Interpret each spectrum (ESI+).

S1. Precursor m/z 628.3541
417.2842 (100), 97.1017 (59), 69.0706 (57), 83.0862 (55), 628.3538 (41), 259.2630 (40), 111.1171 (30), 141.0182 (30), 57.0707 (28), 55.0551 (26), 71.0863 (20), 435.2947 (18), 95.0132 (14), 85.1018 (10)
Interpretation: Ion C28H54NO14+, likely [M+NH4]+ of C28H50O14; structure open. Estimated probability 0.95. RT = 404 s.
Peak assignments: 55.0551: C4H7+; 57.0707: C4H9+; 69.0706: C5H9+; 71.0863: C5H11+; 83.0862: C6H11+; 85.1018: C6H13+; 95.0132: C5H3O2+; 97.1017: C7H13+; 111.1171: C8H15+; 141.0182: C6H5O4+; 628.3538: C28H54NO14+ (precursor)

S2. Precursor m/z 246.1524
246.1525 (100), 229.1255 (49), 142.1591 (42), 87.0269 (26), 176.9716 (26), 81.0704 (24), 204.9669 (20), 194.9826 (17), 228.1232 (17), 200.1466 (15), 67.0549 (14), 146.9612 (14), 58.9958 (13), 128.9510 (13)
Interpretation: The ion is C12H24NO2S+. Likely class: Carboxylic acids and derivatives. Estimated probability 1.00. RT = 407 s.
Peak assignments: 58.9958: C2H3S+ (C10H21NO2 lost); 67.0549: C5H7+ (C7H17NO2S lost); 81.0704: C6H9+ (C6H15NO2S lost); 87.0269: C4H7S+ (C8H17NO2 lost); 142.1591: C9H20N+ (C3H4O2S lost); 200.1466: C11H22NS+ (CH2O2 lost); 246.1525: C12H24NO2S+ (precursor)

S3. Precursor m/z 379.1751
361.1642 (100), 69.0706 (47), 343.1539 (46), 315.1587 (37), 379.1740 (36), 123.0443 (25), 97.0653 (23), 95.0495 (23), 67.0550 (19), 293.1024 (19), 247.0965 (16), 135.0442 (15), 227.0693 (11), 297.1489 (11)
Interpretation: Ion C20H27O7+, likely [M+H]+ of C20H26O7; structure open. Estimated probability 0.92. RT = 406 s.
Peak assignments: 67.0550: C5H7+; 69.0706: C5H9+; 95.0495: C6H7O+; 97.0653: C6H9O+; 123.0443: C7H7O2+; 135.0442: C8H7O2+; 247.0965: C14H15O4+ (C6H12O3 lost); 293.1024: C15H17O6+ (C5H10O lost); 297.1489: C19H21O3+ (CH6O4 lost); 379.1740: C20H27O7+ (precursor)

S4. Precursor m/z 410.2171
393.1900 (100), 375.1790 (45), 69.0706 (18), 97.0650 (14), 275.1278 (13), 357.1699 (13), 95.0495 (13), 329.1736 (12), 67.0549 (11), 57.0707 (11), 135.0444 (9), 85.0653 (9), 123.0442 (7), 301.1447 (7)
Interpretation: Ion C21H32NO7+, likely [M+NH4]+ of C21H28O7; structure open. RT = 433 s

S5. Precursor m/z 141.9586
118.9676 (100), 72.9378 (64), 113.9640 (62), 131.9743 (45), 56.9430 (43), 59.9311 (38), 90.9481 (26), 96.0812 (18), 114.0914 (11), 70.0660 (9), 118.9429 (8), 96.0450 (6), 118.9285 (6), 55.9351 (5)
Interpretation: Reads as inorganic or metal-containing ion. Estimated probability 0.80. RT = 546 s

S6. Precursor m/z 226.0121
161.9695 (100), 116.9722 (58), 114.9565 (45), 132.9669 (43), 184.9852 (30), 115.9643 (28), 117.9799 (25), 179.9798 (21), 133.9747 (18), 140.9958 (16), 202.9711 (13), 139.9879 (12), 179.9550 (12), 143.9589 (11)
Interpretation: Reads as inorganic or metal-containing ion. Estimated probability 0.80. RT = 512 s

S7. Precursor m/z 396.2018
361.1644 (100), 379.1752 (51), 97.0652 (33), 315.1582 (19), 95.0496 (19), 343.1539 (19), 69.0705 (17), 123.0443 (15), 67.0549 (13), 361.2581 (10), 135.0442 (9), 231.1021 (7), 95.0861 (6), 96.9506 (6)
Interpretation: Ion C20H30NO7+, likely [M+NH4]+ of C20H26O7; structure open. RT = 408 s

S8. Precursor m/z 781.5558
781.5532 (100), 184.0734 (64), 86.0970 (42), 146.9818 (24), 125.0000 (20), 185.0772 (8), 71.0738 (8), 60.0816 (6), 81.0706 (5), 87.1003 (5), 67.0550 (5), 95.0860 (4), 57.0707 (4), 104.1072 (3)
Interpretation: Tentative composition C42H80NNaO8P+. The selected precursor is its M+1 isotope peak. Estimated probability 0.53. RT = 577 s

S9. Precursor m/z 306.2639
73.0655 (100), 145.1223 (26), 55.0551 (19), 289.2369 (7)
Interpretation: Tentative composition C16H36NO4+. Estimated probability 0.66. RT = 530 s.
Peak assignments: 55.0551: C4H7+; 73.0655: C4H9O+; 145.1223: C8H17O2+ (C8H19NO2 lost)
Structure candidates for C16H32O4 [M+NH4]+, most likely first: 1,6,11,16-tetraoxacycloicosane, C1CCOCCCCOCCCCOCCCCOC1, p=0.18; none of these, p=0.82

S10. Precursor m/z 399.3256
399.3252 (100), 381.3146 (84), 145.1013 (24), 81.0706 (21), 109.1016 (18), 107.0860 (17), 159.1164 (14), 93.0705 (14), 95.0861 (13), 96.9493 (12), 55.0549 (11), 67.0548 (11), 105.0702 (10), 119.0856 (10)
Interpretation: The ion is C27H43O2+. Likely class: Steroids and steroid derivatives. Estimated probability 1.00. RT = 396 s.
Peak assignments: 55.0549: C4H7+; 67.0548: C5H7+; 81.0706: C6H9+; 93.0705: C7H9+; 95.0861: C7H11+; 105.0702: C8H9+; 107.0860: C8H11+; 109.1016: C8H13+; 119.0856: C9H11+; 145.1013: C11H13+; 399.3252: C27H43O2+ (precursor)

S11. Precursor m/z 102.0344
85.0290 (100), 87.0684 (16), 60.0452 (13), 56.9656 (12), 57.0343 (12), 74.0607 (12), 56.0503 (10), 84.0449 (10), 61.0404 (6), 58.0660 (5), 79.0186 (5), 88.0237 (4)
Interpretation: Unknown. RT = 547 s

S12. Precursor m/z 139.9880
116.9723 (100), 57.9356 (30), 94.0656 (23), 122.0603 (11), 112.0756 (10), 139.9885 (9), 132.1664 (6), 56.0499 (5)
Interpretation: Reads as inorganic or metal-containing ion. Estimated probability 0.80. RT = 401 s

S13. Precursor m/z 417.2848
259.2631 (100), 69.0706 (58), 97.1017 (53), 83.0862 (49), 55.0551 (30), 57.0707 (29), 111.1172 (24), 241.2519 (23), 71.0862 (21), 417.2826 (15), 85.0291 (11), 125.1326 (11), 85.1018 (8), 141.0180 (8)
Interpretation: Tentative composition C22H41O7+. Estimated probability 0.58. RT = 405 s.
Peak assignments: 55.0551: C4H7+; 57.0707: C4H9+; 69.0706: C5H9+; 71.0862: C5H11+; 83.0862: C6H11+; 85.0291: C4H5O2+; 85.1018: C6H13+; 97.1017: C7H13+; 111.1172: C8H15+; 125.1326: C9H17+; 141.0180: C6H5O4+; 417.2826: C22H41O7+ (precursor)

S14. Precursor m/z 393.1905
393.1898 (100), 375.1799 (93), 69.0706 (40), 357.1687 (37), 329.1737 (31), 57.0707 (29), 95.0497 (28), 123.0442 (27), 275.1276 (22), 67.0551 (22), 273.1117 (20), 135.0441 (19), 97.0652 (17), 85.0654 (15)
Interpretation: Fragments with one fitting formula: 123.0442 C7H7O2+, 97.0652 C6H9O+, 95.0497 C6H7O+, 85.0654 C5H9O+, 69.0706 C5H9+. RT = 433 s

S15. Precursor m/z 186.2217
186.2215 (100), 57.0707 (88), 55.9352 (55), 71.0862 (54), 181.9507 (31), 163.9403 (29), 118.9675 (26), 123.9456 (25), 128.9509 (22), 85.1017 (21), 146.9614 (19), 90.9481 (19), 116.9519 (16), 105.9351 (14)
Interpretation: The ion is C12H28N+. Much of the strong signal is not assigned to this ion. RT = 422 s

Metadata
Source: Homo sapiens
Study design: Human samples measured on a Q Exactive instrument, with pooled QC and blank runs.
Run details: method: Q Exactive
Study: data grenoble-08-06-2020-blabla
Accession: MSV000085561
